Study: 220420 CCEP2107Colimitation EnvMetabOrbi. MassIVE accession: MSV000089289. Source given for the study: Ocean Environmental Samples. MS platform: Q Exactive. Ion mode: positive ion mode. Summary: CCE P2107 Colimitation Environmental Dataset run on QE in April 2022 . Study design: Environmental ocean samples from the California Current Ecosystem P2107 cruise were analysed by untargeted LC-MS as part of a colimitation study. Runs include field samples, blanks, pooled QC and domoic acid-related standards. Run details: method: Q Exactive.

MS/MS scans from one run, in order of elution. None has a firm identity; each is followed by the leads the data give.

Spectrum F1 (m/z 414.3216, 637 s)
strong (>30%): 89.0599 121.0649 [C8H9O+] 165.0912 [C10H13O2+] 271.1543 [C14H23O5+]
medium (5-30%): 85.1014 [C6H13+] 93.0700 [C7H9+] 133.0861 147.0806 [C10H11O+] 177.1124 209.1174 [C12H17O3+] 291.2321 397.2954 [C23H41O5+ loss of NH3]
weak (<5%): 183.1018 [C10H15O3+] 247.2057
-> Ion C23H44NO5+, likely [M+NH4]+ of C23H40O5; structure open.
Chance of each structure for C23H40O5 [M+NH4]+: 30% CCCCCCC(C)(C)c1ccc(OCCOCCOCCOCCO)cc1; 70% something else

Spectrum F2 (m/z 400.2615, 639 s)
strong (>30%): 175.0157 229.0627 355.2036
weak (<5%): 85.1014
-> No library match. Ranked ion formulas (unconfirmed): C21H39NO4P+ (score 0.85, explains 97%). Under C21H39NO4P+: fragment formulas: 355.2036 C19H32O4P+, 229.0627 C10H14O4P+, 175.0157 C6H8O4P+, 85.1014 C6H13+. Neutral losses: C2H7N to 355.2036.

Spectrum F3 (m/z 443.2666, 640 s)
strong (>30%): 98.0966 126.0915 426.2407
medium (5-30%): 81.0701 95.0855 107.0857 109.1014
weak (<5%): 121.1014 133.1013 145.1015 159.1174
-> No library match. Ranked ion formulas (unconfirmed): C27H36N2NaO2+ (score 0.16, explains 100%). Neutral losses: NH3 to 426.2407. Low-mass fragments fit 126.0915 C7H12NO+, 109.1014 C8H13+, 107.0857 C8H11+, 98.0966 C6H12N+, 95.0855 C7H11+, 81.0701 C6H9+.

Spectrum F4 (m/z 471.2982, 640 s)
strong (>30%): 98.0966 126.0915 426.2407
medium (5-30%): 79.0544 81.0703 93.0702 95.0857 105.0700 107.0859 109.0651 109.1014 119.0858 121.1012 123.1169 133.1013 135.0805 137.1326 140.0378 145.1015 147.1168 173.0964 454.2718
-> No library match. Formula: undetermined. Neutral losses: C2H7N to 426.2407. Low-mass fragments fit 147.1168 C11H15+, 137.1326 C10H17+, 135.0805 C9H11O+, 133.1013 C10H13+, 126.0915 C7H12NO+, 123.1169 C9H15+, 121.1012 C9H13+, 119.0858 C9H11+, 109.1014 C8H13+, 109.0651 C7H9O+, 107.0859 C8H11+, 105.0700 C8H9+, 98.0966 C6H12N+, 95.0857 C7H11+, 93.0702 C7H9+, 81.0703 C6H9+, 79.0544 C6H7+.

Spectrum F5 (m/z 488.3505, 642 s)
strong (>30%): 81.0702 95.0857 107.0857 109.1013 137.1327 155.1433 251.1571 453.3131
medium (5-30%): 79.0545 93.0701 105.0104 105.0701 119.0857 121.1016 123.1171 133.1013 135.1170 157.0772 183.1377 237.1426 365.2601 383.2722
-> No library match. Formula: undetermined. Neutral losses: H2O + NH3 to 453.3131. Low-mass fragments fit 155.1433 C10H19O+, 137.1327 C10H17+, 135.1170 C10H15+, 133.1013 C10H13+, 123.1171 C9H15+, 121.1016 C9H13+, 119.0857 C9H11+, 109.1013 C8H13+, 107.0857 C8H11+, 105.0701 C8H9+, 95.0857 C7H11+, 93.0701 C7H9+, 81.0702 C6H9+, 79.0545 C6H7+.

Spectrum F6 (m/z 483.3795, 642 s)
strong (>30%): 420.3113 [C25H42NO4+ loss of C2H9NO] 438.3218 [C25H44NO5+ loss of C2H7N]
medium (5-30%): 81.0701 [C6H9+] 95.0856 [C7H11+] 107.0856 [C8H11+] 109.1013 [C8H13+] 121.1013 [C9H13+] 135.1169 [C10H15+] 149.0961 [C10H13O+] 153.1275 [C10H17O+] 161.1328 [C12H17+] 199.1482 [C15H19+] 283.2422 311.2583 [C19H35O3+] 318.2794 [C21H36NO+] 325.2538 343.2636 360.2895 361.2747 378.3007 [C23H40NO3+] 379.2839 [C23H39O4+] 402.3006 [C25H40NO3+ loss of C2H11NO2]
-> Best ion formula, uncertain: C27H51N2O5+. Another ion of the same compound would help confirm this.

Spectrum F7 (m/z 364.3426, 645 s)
strong (>30%): 81.0702 [C6H9+] 85.1013 [C6H13+] 86.0602 89.0599 97.1015 [C7H13+] 103.0754 [C5H11O2+] 107.0704 [C4H11O3+] 121.1012 [C9H13+] 125.0964 [C8H13O+] 133.1012 [C10H13+] 134.1046 139.1118 [C9H15O+] 151.0967 [C6H15O4+] 157.1226 [C9H17O2+] 171.1380 [C10H19O2+] 241.2162
medium (5-30%): 83.0857 [C6H11+] 107.0858 [C8H11+] 109.1014 [C8H13+] 119.0857 [C9H11+] 159.1170 235.1777
-> Best ion formula, uncertain: C20H46NO4+. A better scan would help confirm this.

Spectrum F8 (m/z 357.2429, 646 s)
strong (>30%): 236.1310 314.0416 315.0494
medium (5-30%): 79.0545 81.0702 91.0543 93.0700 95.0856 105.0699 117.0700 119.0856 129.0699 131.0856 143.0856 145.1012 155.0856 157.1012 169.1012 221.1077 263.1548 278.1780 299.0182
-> Best ion formula, uncertain: C23H33O3+. A better scan would help confirm this. Much of the strong signal is not assigned to this ion.
